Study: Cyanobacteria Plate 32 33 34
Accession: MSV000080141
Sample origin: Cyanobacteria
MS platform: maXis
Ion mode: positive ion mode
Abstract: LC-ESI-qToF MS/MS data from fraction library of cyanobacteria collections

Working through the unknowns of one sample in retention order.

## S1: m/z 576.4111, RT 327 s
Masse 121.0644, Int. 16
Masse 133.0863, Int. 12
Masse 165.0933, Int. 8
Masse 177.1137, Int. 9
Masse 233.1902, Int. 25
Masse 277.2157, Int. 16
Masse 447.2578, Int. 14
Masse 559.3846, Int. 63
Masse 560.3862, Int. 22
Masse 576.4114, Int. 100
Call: Likely Anapoe-X-114, CC(C)(C)CC(C)(C)c1ccc(OCCOCCOCCOCCOCCOCCOCCOCCO)cc1 (C30H54O9, [M+NH4]+). Confidence 0.72.
Candidates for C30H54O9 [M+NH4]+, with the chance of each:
  Anapoe-X-114, CC(C)(C)CC(C)(C)c1ccc(OCCOCCOCCOCCOCCOCCOCCOCCO)cc1: 72%
  CCCCCCCCc1ccc(OCCOCCOCCOCCOCCOCCOCCOCCO)cc1: 4%
  not listed: 24%
Peaks:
  121.0644 C8H9O+
  133.0863 C6H13O3+ from *CCOCCOCCO
  177.1137 C11H15NO+•
  233.1902 C16H25O+ from *CCOc1ccc(C(C)(C)CC(C)(C)C)cc1
  277.2157 C18H29O2+ from *CCOCCOc1ccc(C(C)(C)CC(C)(C)C)cc1
  447.2578 C22H39O9+ from *c1ccc(OCCOCCOCCOCCOCCOCCOCCOCCO)cc1
  559.3846 C30H55O9+ (loss of NH3)
  576.4114 precursor

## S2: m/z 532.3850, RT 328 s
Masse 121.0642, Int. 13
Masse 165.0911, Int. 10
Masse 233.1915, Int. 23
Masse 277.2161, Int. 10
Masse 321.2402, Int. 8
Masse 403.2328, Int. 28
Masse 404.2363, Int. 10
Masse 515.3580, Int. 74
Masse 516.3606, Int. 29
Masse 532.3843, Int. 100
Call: Likely CC(C)(C)CC(C)(C)c1ccc(OCCOCCOCCOCCOCCOCCOCCO)cc1 (C28H50O8, [M+NH4]+). Confidence 0.74.
Candidates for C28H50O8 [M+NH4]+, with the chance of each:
  CC(C)(C)CC(C)(C)c1ccc(OCCOCCOCCOCCOCCOCCOCCO)cc1: 74%
  CCCCCC(C)(C)c1ccc(OCCOCCOCCOCCOCCOCCOCCO)cc1: 4%
  not listed: 22%
Peaks:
  121.0642 C8H9O+
  165.0911 C10H13O2+
  233.1915 C16H25O+ from *CCOc1ccc(C(C)(C)CC(C)(C)C)cc1
  277.2161 C18H29O2+ from *CCOCCOc1ccc(C(C)(C)CC(C)(C)C)cc1
  403.2328 C20H35O8+ from *c1ccc(OCCOCCOCCOCCOCCOCCOCCO)cc1
  515.3580 C28H51O8+ (loss of NH3)
  532.3843 precursor

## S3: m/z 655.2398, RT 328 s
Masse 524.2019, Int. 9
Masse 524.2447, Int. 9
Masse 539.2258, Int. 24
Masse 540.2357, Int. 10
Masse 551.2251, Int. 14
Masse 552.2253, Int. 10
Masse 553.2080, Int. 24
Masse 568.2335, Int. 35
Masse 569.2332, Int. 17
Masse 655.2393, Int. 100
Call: No formula scored well. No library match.

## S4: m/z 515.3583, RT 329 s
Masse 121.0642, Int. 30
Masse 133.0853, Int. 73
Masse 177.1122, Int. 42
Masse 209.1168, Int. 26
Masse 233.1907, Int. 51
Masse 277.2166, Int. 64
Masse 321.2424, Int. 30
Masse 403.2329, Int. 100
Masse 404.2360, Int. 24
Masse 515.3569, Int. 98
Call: Tentatively CC(C)(C)CC(C)(C)c1ccc(OCCOCCOCCOCCOCCOCCOCCO)cc1 (C28H50O8, [M+H]+). Likely class: Benzene and substituted derivatives. Confidence 0.62.
Candidates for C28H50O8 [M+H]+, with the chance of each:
  CC(C)(C)CC(C)(C)c1ccc(OCCOCCOCCOCCOCCOCCOCCO)cc1: 62%
  not listed: 38%
Peaks:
  121.0642 C8H9O+
  209.1168 C12H17O3+
  233.1907 C16H25O+
  277.2166 C18H29O2+
  321.2424 C20H33O3+ (loss of C8H18O5)
  403.2329 C20H35O8+ (loss of C8H16)
  515.3569 precursor

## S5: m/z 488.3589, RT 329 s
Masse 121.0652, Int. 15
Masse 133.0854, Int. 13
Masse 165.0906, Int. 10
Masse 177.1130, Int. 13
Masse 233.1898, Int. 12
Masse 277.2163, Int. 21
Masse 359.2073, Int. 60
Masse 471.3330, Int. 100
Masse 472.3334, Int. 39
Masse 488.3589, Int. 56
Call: Likely CC(C)(C)CC(C)(C)c1ccc(OCCOCCOCCOCCOCCOCCO)cc1 (C26H46O7, [M+NH4]+). Confidence 0.75.
Candidates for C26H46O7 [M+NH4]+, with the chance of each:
  CC(C)(C)CC(C)(C)c1ccc(OCCOCCOCCOCCOCCOCCO)cc1: 75%
  not listed: 25%
Peaks:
  121.0652 C8H9O+
  165.0906 C10H13O2+
  233.1898 C16H25O+ from *CCOc1ccc(C(C)(C)CC(C)(C)C)cc1
  359.2073 C18H31O7+ from *c1ccc(OCCOCCOCCOCCOCCOCCO)cc1
  471.3330 C26H47O7+ (loss of NH3)
  488.3589 precursor

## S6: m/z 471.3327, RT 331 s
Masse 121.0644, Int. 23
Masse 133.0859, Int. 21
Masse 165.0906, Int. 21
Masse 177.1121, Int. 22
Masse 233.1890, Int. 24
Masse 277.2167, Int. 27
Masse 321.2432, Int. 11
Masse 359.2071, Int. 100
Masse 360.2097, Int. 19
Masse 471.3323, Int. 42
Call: Tentatively CC(C)(C)CC(C)(C)c1ccc(OCCOCCOCCOCCOCCOCCO)cc1 (C26H46O7, [M+H]+). Likely class: Benzene and substituted derivatives. Confidence 0.60.
Candidates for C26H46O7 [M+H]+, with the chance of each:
  CC(C)(C)CC(C)(C)c1ccc(OCCOCCOCCOCCOCCOCCO)cc1: 60%
  not listed: 40%
Peaks:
  121.0644 C8H9O+
  165.0906 C10H13O2+
  233.1890 C16H25O+
  277.2167 C18H29O2+ (loss of C8H18O5)
  321.2432 C20H33O3+ (loss of C6H14O4)
  359.2071 C18H31O7+ (loss of C8H16)
  471.3323 precursor

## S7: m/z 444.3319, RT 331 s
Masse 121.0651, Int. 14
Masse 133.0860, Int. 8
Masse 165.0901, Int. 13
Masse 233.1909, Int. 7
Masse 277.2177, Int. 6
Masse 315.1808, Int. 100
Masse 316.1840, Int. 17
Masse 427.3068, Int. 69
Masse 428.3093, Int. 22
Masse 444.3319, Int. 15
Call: Likely CC(C)(C)CC(C)(C)c1ccc(OCCOCCOCCOCCOCCO)cc1 (C24H42O6, [M+NH4]+). Confidence 0.75.
Candidates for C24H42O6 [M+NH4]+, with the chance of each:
  CC(C)(C)CC(C)(C)c1ccc(OCCOCCOCCOCCOCCO)cc1: 75%
  CCCCCC(C)(C)c1ccc(OCCOCCOCCOCCOCCO)cc1: 5%
  not listed: 20%
Peaks:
  121.0651 C8H9O+
  165.0901 C10H13O2+
  233.1909 C16H25O+ from *CCOc1ccc(C(C)(C)CC(C)(C)C)cc1
  315.1808 C16H27O6+ from *c1ccc(OCCOCCOCCOCCOCCO)cc1
  427.3068 C24H43O6+ (loss of NH3)
  444.3319 precursor

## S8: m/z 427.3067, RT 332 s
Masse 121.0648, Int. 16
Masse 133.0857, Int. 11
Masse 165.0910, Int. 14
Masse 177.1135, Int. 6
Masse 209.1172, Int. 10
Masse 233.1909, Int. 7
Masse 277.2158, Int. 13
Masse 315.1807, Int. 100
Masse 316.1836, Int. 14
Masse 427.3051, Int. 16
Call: Likely CC(C)(C)CC(C)(C)c1ccc(OCCOCCOCCOCCOCCO)cc1 (C24H42O6, [M+H]+). Confidence 0.73.
Candidates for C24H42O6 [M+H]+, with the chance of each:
  CC(C)(C)CC(C)(C)c1ccc(OCCOCCOCCOCCOCCO)cc1: 73%
  not listed: 27%
Peaks:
  121.0648 C8H9O+
  165.0910 C10H13O2+
  209.1172 C12H17O3+
  233.1909 C16H25O+ from *CCOc1ccc(C(C)(C)CC(C)(C)C)cc1
  277.2158 C18H29O2+ from *CCOCCOc1ccc(C(C)(C)CC(C)(C)C)cc1
  315.1807 C16H27O6+ from *c1ccc(OCCOCCOCCOCCOCCO)cc1
  427.3051 precursor

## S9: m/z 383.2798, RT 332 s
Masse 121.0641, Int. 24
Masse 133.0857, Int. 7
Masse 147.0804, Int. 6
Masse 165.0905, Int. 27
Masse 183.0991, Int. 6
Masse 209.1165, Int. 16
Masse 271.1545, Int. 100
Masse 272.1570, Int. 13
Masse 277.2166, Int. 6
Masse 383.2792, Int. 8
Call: Tentatively Triton X-45(n=4), CC(C)(C)CC(C)(C)c1ccc(OCCOCCOCCOCCO)cc1 (C22H38O5, [M+H]+). Confidence 0.69.
Candidates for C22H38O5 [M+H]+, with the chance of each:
  Triton X-45(n=4), CC(C)(C)CC(C)(C)c1ccc(OCCOCCOCCOCCO)cc1: 69%
  CCCCCC(C)(C)c1ccc(OCCOCCOCCOCCO)cc1: 4%
  not listed: 27%
Peaks:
  121.0641 C8H9O+
  147.0804 C10H11O+
  165.0905 C10H13O2+
  209.1165 C12H17O3+ (loss of C10H22O2)
  271.1545 C14H23O5+ (loss of C8H16)
  277.2166 C18H29O2+ (loss of C4H10O3)
  383.2792 precursor

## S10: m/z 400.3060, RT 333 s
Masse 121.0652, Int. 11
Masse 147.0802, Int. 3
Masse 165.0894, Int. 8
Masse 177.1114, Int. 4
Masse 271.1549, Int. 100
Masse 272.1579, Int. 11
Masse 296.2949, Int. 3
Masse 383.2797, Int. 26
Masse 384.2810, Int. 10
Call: Tentatively Triton X-45(n=4), CC(C)(C)CC(C)(C)c1ccc(OCCOCCOCCOCCO)cc1 (C22H38O5, [M+NH4]+). Confidence 0.67.
Candidates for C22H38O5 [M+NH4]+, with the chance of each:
  Triton X-45(n=4), CC(C)(C)CC(C)(C)c1ccc(OCCOCCOCCOCCO)cc1: 67%
  CCCCCC(C)(C)c1ccc(OCCOCCOCCOCCO)cc1: 3%
  not listed: 30%
Peaks:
  121.0652 C8H9O+
  271.1549 C14H23O5+ (loss of C8H19N)
  383.2797 C22H39O5+ (loss of NH3)

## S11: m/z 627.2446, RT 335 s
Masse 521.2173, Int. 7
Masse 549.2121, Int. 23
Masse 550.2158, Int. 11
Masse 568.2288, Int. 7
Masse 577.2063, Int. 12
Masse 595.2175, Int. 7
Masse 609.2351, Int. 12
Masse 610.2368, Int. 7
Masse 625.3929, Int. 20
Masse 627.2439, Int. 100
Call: Losses from the precursor: H2O to 609.2351, CH4O to 595.2175. No formula scored well. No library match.

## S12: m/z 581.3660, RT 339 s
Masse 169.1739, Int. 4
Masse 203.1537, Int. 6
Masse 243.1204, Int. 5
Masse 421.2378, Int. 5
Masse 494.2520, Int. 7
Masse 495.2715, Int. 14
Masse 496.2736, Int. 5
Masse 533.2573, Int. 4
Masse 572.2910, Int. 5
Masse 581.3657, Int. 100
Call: Best ion formula, uncertain: C30H54NaO9+. This ion alone may not settle the call.

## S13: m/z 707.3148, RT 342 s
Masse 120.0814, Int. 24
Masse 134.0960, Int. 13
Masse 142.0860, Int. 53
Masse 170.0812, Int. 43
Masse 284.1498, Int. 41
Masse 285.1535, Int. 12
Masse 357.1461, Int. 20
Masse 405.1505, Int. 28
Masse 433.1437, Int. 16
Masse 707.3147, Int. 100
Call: By mass alone: 134.0960 C9H12N+, 120.0814 C8H10N+. Possible markers: 120.0814 (phenylalanine immonium). No formula scored well. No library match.

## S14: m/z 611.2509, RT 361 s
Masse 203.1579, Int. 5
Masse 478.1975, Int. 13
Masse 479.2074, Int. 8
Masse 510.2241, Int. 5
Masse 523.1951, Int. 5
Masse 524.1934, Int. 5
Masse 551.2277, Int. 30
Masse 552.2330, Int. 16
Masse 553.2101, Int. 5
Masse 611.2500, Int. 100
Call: Losses from the precursor: C2H4O2 to 551.2277, C5H8O4 to 479.2074. No formula scored well. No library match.

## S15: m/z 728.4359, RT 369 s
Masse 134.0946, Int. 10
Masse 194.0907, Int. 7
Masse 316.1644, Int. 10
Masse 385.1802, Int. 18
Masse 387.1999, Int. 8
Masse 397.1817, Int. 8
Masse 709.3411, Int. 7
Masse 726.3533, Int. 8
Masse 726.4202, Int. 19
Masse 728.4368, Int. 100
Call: C40H59N5NaO6+; most likely C40H59N5O6 as [M+Na]+. No structure assigned. This ion alone may not settle the call. Confidence 0.79.
Peaks:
  134.0946 C7H13NNa+
  194.0907 C7H13N3NaO2+
  385.1802 C26H25O3+
  728.4368 precursor

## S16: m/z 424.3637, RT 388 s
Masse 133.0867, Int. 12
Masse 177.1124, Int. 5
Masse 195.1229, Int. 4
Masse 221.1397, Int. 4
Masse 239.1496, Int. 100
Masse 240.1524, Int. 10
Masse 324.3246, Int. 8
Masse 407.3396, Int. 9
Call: [M+NH4]+ of C22H46O6; probably Laureth-5, CCCCCCCCCCCCOCCOCCOCCOCCOCCO or a near isomer. Likely class: Organooxygen compounds. Confidence 0.75.
Candidates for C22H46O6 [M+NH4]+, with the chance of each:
  Laureth-5, CCCCCCCCCCCCOCCOCCOCCOCCOCCO: 42%
  CCCCCCCCCCC(C)OCCOCCOCCOCCOCCO: 19%
  not listed: 39%
Peaks:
  239.1496 C10H23O6+ (loss of C12H27N)
  324.3246 C21H42NO+ (loss of CH8O5)

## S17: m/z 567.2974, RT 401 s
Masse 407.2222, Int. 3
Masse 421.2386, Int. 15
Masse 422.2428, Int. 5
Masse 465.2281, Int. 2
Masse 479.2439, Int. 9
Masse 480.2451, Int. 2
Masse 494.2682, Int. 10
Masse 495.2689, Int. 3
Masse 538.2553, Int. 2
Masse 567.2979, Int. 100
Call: C34H39N4O4+; most likely C34H38N4O4 as [M+H]+. No structure assigned. Confidence 0.87.
Peaks:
  421.2386 C28H29N4+ (loss of C6H10O4)
  465.2281 C29H29N4O2+ (loss of C5H10O2)
  479.2439 C30H31N4O2+ (loss of C4H8O2)
  494.2682 C33H36NO3+ (loss of CH3N3O)
  538.2553 C32H34N4O4+•
  567.2979 precursor

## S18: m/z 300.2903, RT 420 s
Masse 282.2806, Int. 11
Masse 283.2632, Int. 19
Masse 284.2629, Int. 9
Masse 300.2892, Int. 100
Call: [M+H]+ of C18H37NO2; probably Palmitoylethanolamide, CCCCCCCCCCCCCCCC(=O)NCCO or a near isomer. Confidence 0.84.
Candidates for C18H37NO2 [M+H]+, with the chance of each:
  Palmitoylethanolamide, CCCCCCCCCCCCCCCC(=O)NCCO: 43%
  N-(3-hydroxypropyl)pentadecanamide, CCCCCCCCCCCCCCC(=O)NCCCO: 4%
  not listed: 53%
Peaks:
  282.2806 C18H36NO+ (loss of H2O)
  283.2632 C18H35O2+ (loss of NH3)
  300.2892 precursor

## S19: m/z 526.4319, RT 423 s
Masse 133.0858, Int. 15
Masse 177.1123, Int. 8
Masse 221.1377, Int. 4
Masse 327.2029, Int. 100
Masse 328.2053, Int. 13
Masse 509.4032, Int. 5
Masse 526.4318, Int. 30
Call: C27H60NO8+; most likely C27H56O8 as [M+NH4]+. No structure assigned. Confidence 0.78.
Candidates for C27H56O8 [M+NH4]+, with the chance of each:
  CCCCCCCCCCCC(C)OCCOCCOCCOCCOCCOCCOCCO (in silico): 7%
  CCCCC(CCCC)(CCCC)OCCOCCOCCOCCOCCOCCOCCO: 3%
  CCCCCCC(CCCCCC)OCCOCCOCCOCCOCCOCCOCCO (in silico): 3%
  CCCCCCCCCCC(CC)OCCOCCOCCOCCOCCOCCOCCO (in silico): 3%
  not listed: 84%
Peaks:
  327.2029 C14H31O8+ (loss of C13H29N)
  509.4032 C27H57O8+ (loss of NH3)
  526.4318 precursor

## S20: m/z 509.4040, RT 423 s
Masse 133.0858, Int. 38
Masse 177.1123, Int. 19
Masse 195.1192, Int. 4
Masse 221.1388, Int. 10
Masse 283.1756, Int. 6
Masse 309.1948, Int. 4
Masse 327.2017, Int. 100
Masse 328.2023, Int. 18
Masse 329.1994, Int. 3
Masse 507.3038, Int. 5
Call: C27H57O8+; most likely C27H56O8 as [M+H]+. No structure assigned. Confidence 0.85.
Candidates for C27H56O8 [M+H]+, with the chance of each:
  CCCCC(CCCC)(CCCC)OCCOCCOCCOCCOCCOCCOCCO: 10%
  CCCCCCCCCCCC(C)OCCOCCOCCOCCOCCOCCOCCO (in silico): 8%
  CCCCCCCC(CCCCC)OCCOCCOCCOCCOCCOCCOCCO: 6%
  not listed: 76%
Peaks:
  283.1756 C12H27O7+
  327.2017 C14H31O8+ (loss of C13H26)

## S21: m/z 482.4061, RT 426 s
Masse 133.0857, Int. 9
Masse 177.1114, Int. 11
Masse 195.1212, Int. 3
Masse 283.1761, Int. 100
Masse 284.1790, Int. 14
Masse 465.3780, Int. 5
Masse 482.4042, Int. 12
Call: C25H56NO7+; most likely C25H52O7 as [M+NH4]+. No structure assigned. Confidence 0.86.
Candidates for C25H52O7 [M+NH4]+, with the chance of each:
  CCCCCCCCCCCCCOCCOCCOCCOCCOCCOCCO: 24%
  CCCCCCCCCCCC(C)OCCOCCOCCOCCOCCOCCO (in silico): 8%
  not listed: 68%
Peaks:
  283.1761 C12H27O7+ (loss of C13H29N)
  465.3780 C25H53O7+ (loss of NH3)
  482.4042 precursor

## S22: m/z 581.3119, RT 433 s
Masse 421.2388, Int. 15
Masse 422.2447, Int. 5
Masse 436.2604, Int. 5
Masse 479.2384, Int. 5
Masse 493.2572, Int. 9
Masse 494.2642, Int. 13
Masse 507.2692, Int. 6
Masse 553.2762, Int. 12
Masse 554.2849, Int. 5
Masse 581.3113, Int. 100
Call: C35H41N4O4+; most likely C35H40N4O4 as [M+H]+. No structure assigned. Confidence 0.78.
Peaks:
  479.2384 C34H29N3+•
  493.2572 C31H33N4O2+ (loss of C4H8O2)
  494.2642 C31H34N4O2+•
  554.2849 C33H38N4O4+•
  581.3113 precursor

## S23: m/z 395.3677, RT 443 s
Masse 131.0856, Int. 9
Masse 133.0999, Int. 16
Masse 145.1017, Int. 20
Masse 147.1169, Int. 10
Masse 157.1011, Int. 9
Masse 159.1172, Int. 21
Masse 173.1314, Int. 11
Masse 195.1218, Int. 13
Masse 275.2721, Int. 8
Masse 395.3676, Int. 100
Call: Best ion formula, uncertain: C29H47+. Confidence 0.88.
Candidates, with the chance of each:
  Ikshusterol, CCC(CCC(C)C1CCC2C3C(O)C=C4CC(O)CCC4(C)C3CCC12C)C(C)C as [M+H-2H2O]+: 19%
  Stigmast-4-ene-3,6-diol, CCC(CCC(C)C1CCC2C3CC(O)C4=CC(O)CCC4(C)C3CCC12C)C(C)C as [M+H-2H2O]+: 4%
  CCC(CCC(C)C1CCC2C3C=CC4=CC=CCC4(C)C3CCC12C)C(C)C as [M+H]+: 4%
  not listed: 73%
Peaks:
  131.0856 C10H11+
  145.1017 C11H13+
  147.1169 C11H15+
  157.1011 C12H13+
  159.1172 C12H15+
  173.1314 C13H17+
  275.2721 C20H35+ (loss of C9H12)
  395.3676 precursor

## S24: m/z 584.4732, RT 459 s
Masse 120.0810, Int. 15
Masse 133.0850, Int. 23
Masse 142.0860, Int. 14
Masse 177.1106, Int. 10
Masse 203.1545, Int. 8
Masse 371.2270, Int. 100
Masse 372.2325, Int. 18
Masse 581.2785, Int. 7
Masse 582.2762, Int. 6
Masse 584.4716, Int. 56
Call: C30H66NO9+; most likely C30H62O9 as [M+NH4]+. No structure assigned. A better scan would help confirm this. Confidence 0.76.
Candidates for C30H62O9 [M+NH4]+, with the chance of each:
  CCCCCCCCCCCCCCOCCOCCOCCOCCOCCOCCOCCOCCO: 31%
  CCCCCCCCCCCCC(C)OCCOCCOCCOCCOCCOCCOCCOCCO (in silico): 3%
  not listed: 66%
Peaks:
  133.0850 C6H13O3+
  371.2270 C16H35O9+
  584.4716 precursor

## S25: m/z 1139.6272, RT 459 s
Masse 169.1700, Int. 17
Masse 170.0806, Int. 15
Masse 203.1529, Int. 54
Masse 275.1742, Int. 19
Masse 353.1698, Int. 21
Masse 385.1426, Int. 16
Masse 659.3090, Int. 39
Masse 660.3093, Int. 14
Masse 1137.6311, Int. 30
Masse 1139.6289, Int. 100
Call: By mass alone: 169.1700 C10H21N2+. No formula scored well. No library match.

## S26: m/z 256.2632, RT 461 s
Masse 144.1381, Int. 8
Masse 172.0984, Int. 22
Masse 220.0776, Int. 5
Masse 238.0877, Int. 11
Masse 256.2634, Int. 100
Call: Best ion formula, uncertain: C16H34NO+.

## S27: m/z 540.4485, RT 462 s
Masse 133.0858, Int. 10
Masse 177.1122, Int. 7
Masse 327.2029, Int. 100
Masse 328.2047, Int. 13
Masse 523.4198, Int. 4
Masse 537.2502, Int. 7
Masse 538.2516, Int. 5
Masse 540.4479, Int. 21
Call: C28H62NO8+; most likely C28H58O8 as [M+NH4]+. No structure assigned. Confidence 0.86.
Candidates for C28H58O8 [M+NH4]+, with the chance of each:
  CCCCCCCCCCCCCCOCCOCCOCCOCCOCCOCCOCCO: 10%
  CCCCCCCCCCCCC(C)OCCOCCOCCOCCOCCOCCOCCO (in silico): 4%
  not listed: 86%
Peaks:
  327.2029 C14H31O8+
  540.4479 precursor

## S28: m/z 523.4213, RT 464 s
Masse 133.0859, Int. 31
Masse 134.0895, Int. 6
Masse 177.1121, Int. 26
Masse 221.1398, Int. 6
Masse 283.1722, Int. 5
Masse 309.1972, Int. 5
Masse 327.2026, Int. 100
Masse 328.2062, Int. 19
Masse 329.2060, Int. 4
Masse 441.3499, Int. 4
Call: C28H59O8+; most likely C28H58O8 as [M+H]+. No structure assigned. Confidence 0.85.
Peaks:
  327.2026 C14H31O8+ (loss of C14H28)

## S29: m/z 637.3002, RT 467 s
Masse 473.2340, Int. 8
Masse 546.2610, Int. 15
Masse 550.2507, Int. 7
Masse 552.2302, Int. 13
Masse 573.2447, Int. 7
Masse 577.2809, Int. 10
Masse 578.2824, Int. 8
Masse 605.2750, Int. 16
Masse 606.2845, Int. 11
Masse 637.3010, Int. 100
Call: C37H41N4O6+; most likely C37H40N4O6 as [M+H]+. No structure assigned. A better scan would help confirm this. Confidence 0.89.
Candidates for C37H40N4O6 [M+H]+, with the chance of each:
  C=Cc1c(C)c2cc3nc(c(CC(=O)OC)c4nc(cc5[nH]c(cc1[nH]2)c(C)c5CC)C(C)=C4C(=O)OC)C(=CCC(=O)OC)C3C: 14%
  C=Cc1c2[nH]c(c1C)C=C1NC(=C3c4[nH]c(c(C)c4C(=O)C3C(=O)OC)C=c3[nH]c(c(C=O)c3CC)=C2)C(CCC(=O)OCC)C1C: 4%
  not listed: 82%
Peaks:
  552.2302 C36H30N3O3+ (loss of CH11NO3)
  577.2809 C35H37N4O4+ (loss of C2H4O2)
  605.2750 C36H37N4O5+ (loss of CH4O)
  606.2845 C36H38N4O5+•
  637.3010 precursor

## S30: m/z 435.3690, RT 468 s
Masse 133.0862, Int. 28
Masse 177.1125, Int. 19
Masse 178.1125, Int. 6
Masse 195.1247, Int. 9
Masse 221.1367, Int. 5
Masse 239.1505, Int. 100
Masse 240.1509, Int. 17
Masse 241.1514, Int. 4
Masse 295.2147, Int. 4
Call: Best ion formula, uncertain: C24H51O6+. This ion alone may not settle the call.

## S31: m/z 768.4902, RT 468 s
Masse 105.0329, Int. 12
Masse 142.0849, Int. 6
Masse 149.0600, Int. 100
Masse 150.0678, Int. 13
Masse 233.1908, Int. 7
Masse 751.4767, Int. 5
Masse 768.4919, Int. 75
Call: C41H70NO12+; most likely C41H66O12 as [M+NH4]+. No structure assigned. Confidence 0.88.
Candidates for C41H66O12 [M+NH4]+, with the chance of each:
  CCCCCCCCc1ccc(OCCOCCOCCOCCOCCOCCOCCOCCOCCOCCOC(=O)c2ccccc2)cc1: 46%
  CC(C)(C)CC(C)(C)c1ccc(OCCOCCOCCOCCOCCOCCOCCOCCOCCOCCOC(=O)c2ccccc2)cc1 (in silico): 7%
  not listed: 47%
Peaks:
  105.0329 C7H5O+
  149.0600 C9H9O2+
  150.0678 C9H10O2+•
  233.1908 C16H25O+
  768.4919 precursor

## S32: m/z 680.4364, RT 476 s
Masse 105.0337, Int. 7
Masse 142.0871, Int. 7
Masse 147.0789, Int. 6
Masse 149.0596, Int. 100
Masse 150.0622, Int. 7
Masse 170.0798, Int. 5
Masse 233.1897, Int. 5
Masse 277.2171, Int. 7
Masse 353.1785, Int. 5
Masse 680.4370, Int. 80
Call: Tentatively CCCCCCCCc1ccc(OCCOCCOCCOCCOCCOCCOCCOCCOC(=O)c2ccccc2)cc1 (C37H58O10, [M+NH4]+). Confidence 0.65.
Candidates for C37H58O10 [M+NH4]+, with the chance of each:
  CCCCCCCCc1ccc(OCCOCCOCCOCCOCCOCCOCCOCCOC(=O)c2ccccc2)cc1: 65%
  not listed: 35%
Peaks:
  105.0337 C7H5O+
  149.0596 C9H9O2+
  233.1897 C16H25O+
  277.2171 C18H29O2+
  353.1785 C15H29O9+
  680.4370 precursor

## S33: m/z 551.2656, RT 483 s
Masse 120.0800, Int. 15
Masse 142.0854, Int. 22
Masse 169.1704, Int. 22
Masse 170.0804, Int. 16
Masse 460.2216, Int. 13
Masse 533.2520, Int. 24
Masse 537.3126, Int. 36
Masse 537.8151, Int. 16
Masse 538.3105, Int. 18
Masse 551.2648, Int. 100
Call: Losses from the precursor: H2O to 533.2520. By mass alone: 169.1704 C10H21N2+, 120.0800 C8H10N+. Possible markers: 120.0800 (phenylalanine immonium). No formula scored well. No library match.

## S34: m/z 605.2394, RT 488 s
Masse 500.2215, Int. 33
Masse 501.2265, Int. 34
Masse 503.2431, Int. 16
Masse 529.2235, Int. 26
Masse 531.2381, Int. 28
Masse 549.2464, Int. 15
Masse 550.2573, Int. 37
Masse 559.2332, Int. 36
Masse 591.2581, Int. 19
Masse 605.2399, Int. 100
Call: C35H33N4O6+; most likely C35H32N4O6 as [M+H]+. No structure assigned. A better scan would help confirm this. Confidence 0.77.
Peaks:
  500.2215 C34H30NO3+ (loss of CH3N3O3)
  503.2431 C32H31N4O2+ (loss of C3H2O4)
  529.2235 C33H29N4O3+ (loss of C2H4O3)
  531.2381 C33H31N4O3+ (loss of C2H2O3)
  549.2464 C33H33N4O4+ (loss of C2O2)
  559.2332 C34H31N4O4+ (loss of CH2O2)
  605.2399 precursor
